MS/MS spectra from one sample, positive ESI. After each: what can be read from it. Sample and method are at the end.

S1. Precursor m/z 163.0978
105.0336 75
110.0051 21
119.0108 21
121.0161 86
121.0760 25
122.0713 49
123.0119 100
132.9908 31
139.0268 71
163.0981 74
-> Ion formula probably C8H11N4+. The call may need more than this one scan. Observed at 359 s.

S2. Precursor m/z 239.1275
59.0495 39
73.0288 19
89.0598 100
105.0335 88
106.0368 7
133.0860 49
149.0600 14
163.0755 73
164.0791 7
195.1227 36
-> Likely formula C13H18O4 ([M+H]+, ion C13H19O4+). Observed at 538 s.
Peaks: 59.0495 = C3H7O+ (C10H12O3 lost) | 73.0288 = C3H5O2+ (C10H14O2 lost) | 89.0598 = C4H9O2+ (C9H10O2 lost) | 105.0335 = C7H5O+ (C6H14O3 lost) | 133.0860 = C6H13O3+ (C7H6O lost) | 149.0600 = C9H9O2+ (C4H10O2 lost) | 163.0755 = C10H11O2+ (C3H8O2 lost)
Chance of each structure for C13H18O4 [M+H]+: 2-[2-(2-methoxyethoxy)ethoxy]-1-phenylethanone, COCCOCCOCC(=O)c1ccccc1, p=0.14 | 1-(2-hydroxypropoxy)propan-2-yl benzoate, CC(O)COCC(C)OC(=O)c1ccccc1, p=0.09 | something else, p=0.77

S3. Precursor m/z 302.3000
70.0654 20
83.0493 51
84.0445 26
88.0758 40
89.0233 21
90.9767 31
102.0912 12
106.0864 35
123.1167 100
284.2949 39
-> Small ions: 89.0233 C3H5O3+, 88.0758 C4H10NO+, 84.0445 C4H6NO+, 83.0493 C5H7O+, 70.0654 C4H8N+. Possible markers: 84.0445 (glutamate or glutamine fragment), 70.0654 (proline immonium). No formula scored well. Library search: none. Observed at 223 s.

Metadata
Acquired on: Q Exactive
Study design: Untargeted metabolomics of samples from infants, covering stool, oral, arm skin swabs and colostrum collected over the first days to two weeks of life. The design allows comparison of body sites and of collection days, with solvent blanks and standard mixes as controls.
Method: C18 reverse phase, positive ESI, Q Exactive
Run type: blank
Tags: SEED, untargeted metabolomics, fecal
